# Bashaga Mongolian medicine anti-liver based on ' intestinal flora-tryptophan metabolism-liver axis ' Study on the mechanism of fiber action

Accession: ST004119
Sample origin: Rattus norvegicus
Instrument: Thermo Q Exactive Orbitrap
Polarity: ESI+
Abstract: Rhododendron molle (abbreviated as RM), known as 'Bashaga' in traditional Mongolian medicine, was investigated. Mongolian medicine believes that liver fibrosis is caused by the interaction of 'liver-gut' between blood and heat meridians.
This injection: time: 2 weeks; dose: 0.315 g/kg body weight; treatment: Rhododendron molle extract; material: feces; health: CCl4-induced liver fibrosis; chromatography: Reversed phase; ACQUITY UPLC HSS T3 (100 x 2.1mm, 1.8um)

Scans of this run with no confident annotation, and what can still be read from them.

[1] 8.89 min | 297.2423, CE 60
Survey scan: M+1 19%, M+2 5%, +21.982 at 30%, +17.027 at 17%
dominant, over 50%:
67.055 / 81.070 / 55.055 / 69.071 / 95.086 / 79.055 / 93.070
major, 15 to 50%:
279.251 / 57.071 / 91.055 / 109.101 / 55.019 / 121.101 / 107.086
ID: A weak lead: FA 18:2;O, C18H32O3, [M+H]+.
Assigned peaks: 55.019 = C3H3O+; 55.055 = C4H7+; 57.071 = C4H9+; 67.055 = C5H7+; 69.071 = C5H9+; 79.055 = C6H7+; 81.070 = C6H9+; 91.055 = C7H7+; 93.070 = C7H9+; 95.086 = C7H11+; 107.086 = C8H11+; 109.101 = C8H13+; 121.101 = C9H13+

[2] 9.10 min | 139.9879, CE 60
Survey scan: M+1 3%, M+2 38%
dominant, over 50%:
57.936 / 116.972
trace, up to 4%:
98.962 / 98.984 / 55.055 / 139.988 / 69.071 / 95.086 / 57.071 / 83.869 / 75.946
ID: Reads as inorganic or metal-containing ion.

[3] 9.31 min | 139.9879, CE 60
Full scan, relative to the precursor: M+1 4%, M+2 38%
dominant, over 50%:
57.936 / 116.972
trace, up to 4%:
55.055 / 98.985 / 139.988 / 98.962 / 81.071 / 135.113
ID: Reads as inorganic or metal-containing ion.

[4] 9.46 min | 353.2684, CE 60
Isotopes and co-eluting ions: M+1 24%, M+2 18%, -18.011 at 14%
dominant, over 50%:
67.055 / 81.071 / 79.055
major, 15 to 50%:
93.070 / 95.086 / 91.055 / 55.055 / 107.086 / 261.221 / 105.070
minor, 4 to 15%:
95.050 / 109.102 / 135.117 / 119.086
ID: Likely the lipid MG 18:3 (C21H36O4, [M+H]+).
Assigned peaks: 55.055 = C4H7+; 67.055 = C5H7+; 79.055 = C6H7+; 81.071 = C6H9+; 91.055 = C7H7+; 93.070 = C7H9+; 95.050 = C6H7O+; 95.086 = C7H11+; 105.070 = C8H9+; 107.086 = C8H11+; 109.102 = C8H13+; 119.086 = C9H11+; 135.117 = C10H15+

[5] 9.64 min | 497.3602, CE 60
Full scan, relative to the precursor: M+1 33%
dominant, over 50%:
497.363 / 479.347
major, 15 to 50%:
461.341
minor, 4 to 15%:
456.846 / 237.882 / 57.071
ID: Ion formula probably C30H50NaO4+. A better scan would help confirm this.

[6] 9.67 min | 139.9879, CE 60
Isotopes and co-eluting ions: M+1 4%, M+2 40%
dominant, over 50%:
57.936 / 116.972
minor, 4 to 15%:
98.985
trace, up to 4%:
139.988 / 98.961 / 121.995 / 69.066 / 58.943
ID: Reads as inorganic or metal-containing ion.

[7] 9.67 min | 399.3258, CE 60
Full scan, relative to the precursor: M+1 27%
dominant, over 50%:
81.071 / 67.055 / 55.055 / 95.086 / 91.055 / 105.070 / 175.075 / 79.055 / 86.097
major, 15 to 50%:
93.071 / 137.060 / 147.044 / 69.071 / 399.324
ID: Low-mass fragments fit 105.070 C8H9+, 95.086 C7H11+, 93.071 C7H9+, 91.055 C7H7+, 86.097 C5H12N+, 81.071 C6H9+, 79.055 C6H7+. Formula: undetermined. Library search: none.

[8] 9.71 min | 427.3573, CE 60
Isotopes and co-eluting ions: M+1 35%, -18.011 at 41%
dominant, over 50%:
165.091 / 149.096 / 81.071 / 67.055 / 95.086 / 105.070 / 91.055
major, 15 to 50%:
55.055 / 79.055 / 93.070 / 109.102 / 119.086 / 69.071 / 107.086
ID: Ion formula probably C29H47O2+.
Assigned peaks: 55.055 = C4H7+; 67.055 = C5H7+; 69.071 = C5H9+; 79.055 = C6H7+; 81.071 = C6H9+; 91.055 = C7H7+; 93.070 = C7H9+; 95.086 = C7H11+; 105.070 = C8H9+; 107.086 = C8H11+; 109.102 = C8H13+; 119.086 = C9H11+; 149.096 = C10H13O+; 165.091 = C10H13O2+

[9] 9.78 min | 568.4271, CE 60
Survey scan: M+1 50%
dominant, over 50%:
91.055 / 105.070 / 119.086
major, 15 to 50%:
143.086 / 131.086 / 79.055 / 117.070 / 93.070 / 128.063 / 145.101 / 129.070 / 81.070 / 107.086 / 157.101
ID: Low-mass fragments fit 143.086 C11H11+, 131.086 C10H11+, 129.070 C10H9+, 119.086 C9H11+, 117.070 C9H9+, 107.086 C8H11+, 105.070 C8H9+, 93.070 C7H9+, 91.055 C7H7+, 81.070 C6H9+, 79.055 C6H7+. Formula: undetermined. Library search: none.

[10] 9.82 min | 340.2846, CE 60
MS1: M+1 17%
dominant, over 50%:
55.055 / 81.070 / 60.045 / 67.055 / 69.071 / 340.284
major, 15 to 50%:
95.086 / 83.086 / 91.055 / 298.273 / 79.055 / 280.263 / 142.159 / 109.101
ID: Low-mass fragments fit 142.159 C9H20N+, 109.101 C8H13+, 95.086 C7H11+, 91.055 C7H7+, 83.086 C6H11+, 81.070 C6H9+, 79.055 C6H7+, 69.071 C5H9+, 67.055 C5H7+. Formula: undetermined. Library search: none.

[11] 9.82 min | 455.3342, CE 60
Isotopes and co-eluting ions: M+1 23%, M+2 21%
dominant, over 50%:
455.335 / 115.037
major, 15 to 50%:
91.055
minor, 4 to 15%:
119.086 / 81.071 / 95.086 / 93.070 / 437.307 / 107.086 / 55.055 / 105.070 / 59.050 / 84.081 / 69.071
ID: Ion C24H48NaO6+, likely [M+Na]+ of C24H48O6; structure open. A better scan would help confirm this.
Assigned peaks: 55.055 = C4H7+; 59.050 = C3H7O+; 69.071 = C5H9+; 81.071 = C6H9+; 91.055 = C7H7+; 93.070 = C7H9+; 95.086 = C7H11+; 105.070 = C8H9+; 107.086 = C8H11+; 115.037 = C3H8NaO3+; 119.086 = C9H11+; 455.335 = C24H48NaO6+ (precursor)

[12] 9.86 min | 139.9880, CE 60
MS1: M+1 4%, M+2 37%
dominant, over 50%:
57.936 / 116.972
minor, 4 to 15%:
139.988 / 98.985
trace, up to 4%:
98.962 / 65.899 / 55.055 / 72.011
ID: Reads as inorganic or metal-containing ion.

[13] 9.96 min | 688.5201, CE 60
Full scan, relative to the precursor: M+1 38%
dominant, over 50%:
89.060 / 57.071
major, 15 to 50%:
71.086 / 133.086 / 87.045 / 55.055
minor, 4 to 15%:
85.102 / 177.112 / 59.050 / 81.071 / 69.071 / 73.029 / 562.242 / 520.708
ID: [M+NH4]+ of C34H70O12; a weak lead is CCCCCCCCCCCCOCCOCCOCCOCCOCCOCCOCCOCCOCCOCCOCCO or something close to it. Class: Organooxygen compounds.
Candidates for C34H70O12 [M+NH4]+, with the chance of each: CCCCCCCCCCCCOCCOCCOCCOCCOCCOCCOCCOCCOCCOCCOCCO, p=55%; none of these, p=45%
Assigned peaks: 55.055 = C4H7+; 57.071 = C4H9+; 59.050 = C3H7O+; 69.071 = C5H9+; 71.086 = C5H11+; 73.029 = C3H5O2+; 81.071 = C6H9+; 85.102 = C6H13+; 87.045 = C4H7O2+; 89.060 = C4H9O2+; 133.086 = C6H13O3+; 177.112 = C8H17O4+

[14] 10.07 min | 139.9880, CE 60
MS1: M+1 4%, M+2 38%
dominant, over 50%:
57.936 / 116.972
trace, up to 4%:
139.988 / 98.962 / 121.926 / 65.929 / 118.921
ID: Reads as inorganic or metal-containing ion.

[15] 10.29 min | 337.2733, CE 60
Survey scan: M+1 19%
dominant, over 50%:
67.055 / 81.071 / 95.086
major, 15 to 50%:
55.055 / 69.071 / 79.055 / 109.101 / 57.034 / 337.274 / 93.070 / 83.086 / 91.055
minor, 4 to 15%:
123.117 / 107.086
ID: Likely the lipid MG 18:2 (C21H38O4, [M+H-H2O]+).
Assigned peaks: 55.055 = C4H7+; 57.034 = C3H5O+; 67.055 = C5H7+; 69.071 = C5H9+; 79.055 = C6H7+; 81.071 = C6H9+; 83.086 = C6H11+; 91.055 = C7H7+; 93.070 = C7H9+; 95.086 = C7H11+; 107.086 = C8H11+; 109.101 = C8H13+; 123.117 = C9H15+; 337.274 = C21H37O3+ (precursor)

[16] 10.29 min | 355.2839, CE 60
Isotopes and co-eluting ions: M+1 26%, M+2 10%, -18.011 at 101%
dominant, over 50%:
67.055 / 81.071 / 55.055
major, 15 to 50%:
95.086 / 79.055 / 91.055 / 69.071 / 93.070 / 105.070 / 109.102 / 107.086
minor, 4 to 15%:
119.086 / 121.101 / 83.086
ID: Ion C21H39O4+, likely [M+H]+ of C21H38O4; structure open.
Assigned peaks: 55.055 = C4H7+; 67.055 = C5H7+; 69.071 = C5H9+; 79.055 = C6H7+; 81.071 = C6H9+; 83.086 = C6H11+; 91.055 = C7H7+; 93.070 = C7H9+; 95.086 = C7H11+; 105.070 = C8H9+; 107.086 = C8H11+; 109.102 = C8H13+; 119.086 = C9H11+; 121.101 = C9H13+

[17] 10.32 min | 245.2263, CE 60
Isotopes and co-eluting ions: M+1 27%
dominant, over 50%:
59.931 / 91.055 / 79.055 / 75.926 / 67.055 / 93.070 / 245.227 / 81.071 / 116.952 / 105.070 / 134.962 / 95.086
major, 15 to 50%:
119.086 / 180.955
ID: Ion formula probably C18H29+. Possibly formed in the source.
Assigned peaks: 67.055 = C5H7+; 79.055 = C6H7+; 81.071 = C6H9+; 91.055 = C7H7+; 93.070 = C7H9+; 95.086 = C7H11+; 105.070 = C8H9+; 119.086 = C9H11+; 245.227 = C18H29+ (precursor)

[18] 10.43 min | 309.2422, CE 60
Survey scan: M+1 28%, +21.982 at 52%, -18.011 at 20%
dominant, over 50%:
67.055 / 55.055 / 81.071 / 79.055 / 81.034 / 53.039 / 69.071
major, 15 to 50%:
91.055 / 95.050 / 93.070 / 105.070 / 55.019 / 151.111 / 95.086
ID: A weak lead: FA 18:3;O methyl ester, C19H32O3, [M+H]+.
Assigned peaks: 53.039 = C4H5+; 55.019 = C3H3O+; 55.055 = C4H7+; 67.055 = C5H7+; 69.071 = C5H9+; 79.055 = C6H7+; 81.034 = C5H5O+; 81.071 = C6H9+; 91.055 = C7H7+; 93.070 = C7H9+; 95.050 = C6H7O+; 95.086 = C7H11+; 105.070 = C8H9+; 151.111 = C10H15O+

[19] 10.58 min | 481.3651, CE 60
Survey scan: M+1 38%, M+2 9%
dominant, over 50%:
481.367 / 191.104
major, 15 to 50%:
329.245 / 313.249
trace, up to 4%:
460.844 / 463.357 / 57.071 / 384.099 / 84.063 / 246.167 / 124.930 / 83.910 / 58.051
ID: Ion C30H50NaO3+, likely [M+Na]+ of C30H50O3; structure open.

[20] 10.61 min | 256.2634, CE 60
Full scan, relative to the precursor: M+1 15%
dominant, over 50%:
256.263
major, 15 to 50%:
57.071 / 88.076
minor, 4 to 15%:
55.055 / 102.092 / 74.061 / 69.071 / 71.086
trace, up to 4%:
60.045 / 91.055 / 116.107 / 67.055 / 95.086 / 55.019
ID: [M+H]+ of C16H33NO; probably Palmitamide, CCCCCCCCCCCCCCCC(N)=O or a near isomer. Class: Fatty Acyls.
Candidates for C16H33NO [M+H]+, with the chance of each: Palmitamide, CCCCCCCCCCCCCCCC(N)=O, p=85%; none of these, p=15%
Assigned peaks: 55.019 = C3H3O+; 55.055 = C4H7+; 57.071 = C4H9+; 60.045 = C2H6NO+; 67.055 = C5H7+; 69.071 = C5H9+; 71.086 = C5H11+; 74.061 = C3H8NO+; 88.076 = C4H10NO+; 95.086 = C7H11+; 102.092 = C5H12NO+; 116.107 = C6H14NO+; 256.263 = C16H34NO+ (precursor)

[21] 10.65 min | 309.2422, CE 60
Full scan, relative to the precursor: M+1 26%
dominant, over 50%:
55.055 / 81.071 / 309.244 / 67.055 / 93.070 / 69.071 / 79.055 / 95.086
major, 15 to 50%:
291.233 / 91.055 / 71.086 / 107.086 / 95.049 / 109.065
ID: A weak lead: FA 18:3;O methyl ester, C19H32O3, [M+H]+.
Assigned peaks: 55.055 = C4H7+; 67.055 = C5H7+; 69.071 = C5H9+; 71.086 = C5H11+; 79.055 = C6H7+; 81.071 = C6H9+; 91.055 = C7H7+; 93.070 = C7H9+; 95.049 = C6H7O+; 95.086 = C7H11+; 107.086 = C8H11+; 109.065 = C7H9O+; 291.233 = C19H31O2+; 309.244 = C19H33O3+ (precursor)

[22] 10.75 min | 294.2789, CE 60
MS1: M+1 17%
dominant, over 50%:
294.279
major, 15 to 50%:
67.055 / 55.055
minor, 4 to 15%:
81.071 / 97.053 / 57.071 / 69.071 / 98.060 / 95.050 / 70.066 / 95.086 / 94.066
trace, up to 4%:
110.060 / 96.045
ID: Ion C19H36NO+, likely [M+H]+ of C19H35NO; structure open.
Assigned peaks: 55.055 = C4H7+; 57.071 = C4H9+; 67.055 = C5H7+; 69.071 = C5H9+; 70.066 = C4H8N+; 81.071 = C6H9+; 94.066 = C6H8N+; 95.050 = C6H7O+; 95.086 = C7H11+; 96.045 = C5H6NO+; 98.060 = C5H8NO+; 110.060 = C6H8NO+; 294.279 = C19H36NO+ (precursor)

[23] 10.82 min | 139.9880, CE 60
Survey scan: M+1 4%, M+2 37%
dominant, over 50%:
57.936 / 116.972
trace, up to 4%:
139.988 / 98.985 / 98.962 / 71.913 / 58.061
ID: Reads as inorganic or metal-containing ion.

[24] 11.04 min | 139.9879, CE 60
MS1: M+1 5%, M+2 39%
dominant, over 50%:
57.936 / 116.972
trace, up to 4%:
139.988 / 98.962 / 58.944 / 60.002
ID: Reads as inorganic or metal-containing ion.

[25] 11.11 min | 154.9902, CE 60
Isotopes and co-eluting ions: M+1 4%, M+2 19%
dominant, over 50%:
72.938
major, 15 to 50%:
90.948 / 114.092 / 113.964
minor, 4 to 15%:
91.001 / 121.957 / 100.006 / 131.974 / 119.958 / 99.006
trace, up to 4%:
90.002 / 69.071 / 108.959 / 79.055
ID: Reads as inorganic or metal-containing ion.

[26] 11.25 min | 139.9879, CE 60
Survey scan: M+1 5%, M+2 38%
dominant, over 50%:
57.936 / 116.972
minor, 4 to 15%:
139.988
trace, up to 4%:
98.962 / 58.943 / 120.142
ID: Reads as inorganic or metal-containing ion.

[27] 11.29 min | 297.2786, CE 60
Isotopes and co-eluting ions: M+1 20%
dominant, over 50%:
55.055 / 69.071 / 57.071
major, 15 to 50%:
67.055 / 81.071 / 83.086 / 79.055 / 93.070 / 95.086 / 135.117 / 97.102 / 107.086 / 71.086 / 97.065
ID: A weak lead: FA 18:1 methyl ester, C19H36O2, [M+H]+.
Assigned peaks: 55.055 = C4H7+; 57.071 = C4H9+; 67.055 = C5H7+; 69.071 = C5H9+; 71.086 = C5H11+; 79.055 = C6H7+; 81.071 = C6H9+; 83.086 = C6H11+; 93.070 = C7H9+; 95.086 = C7H11+; 97.065 = C6H9O+; 97.102 = C7H13+; 107.086 = C8H11+; 135.117 = C10H15+

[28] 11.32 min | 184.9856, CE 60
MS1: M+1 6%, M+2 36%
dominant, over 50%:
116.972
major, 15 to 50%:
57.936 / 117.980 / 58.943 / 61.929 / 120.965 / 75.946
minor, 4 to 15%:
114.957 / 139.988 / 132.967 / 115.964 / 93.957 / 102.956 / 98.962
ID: Reads as inorganic or metal-containing ion.

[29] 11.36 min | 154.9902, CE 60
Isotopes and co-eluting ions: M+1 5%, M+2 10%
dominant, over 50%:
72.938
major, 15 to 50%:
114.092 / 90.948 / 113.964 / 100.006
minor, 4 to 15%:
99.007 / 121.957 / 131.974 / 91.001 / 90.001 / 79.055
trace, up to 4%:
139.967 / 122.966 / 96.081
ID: Reads as inorganic or metal-containing ion.
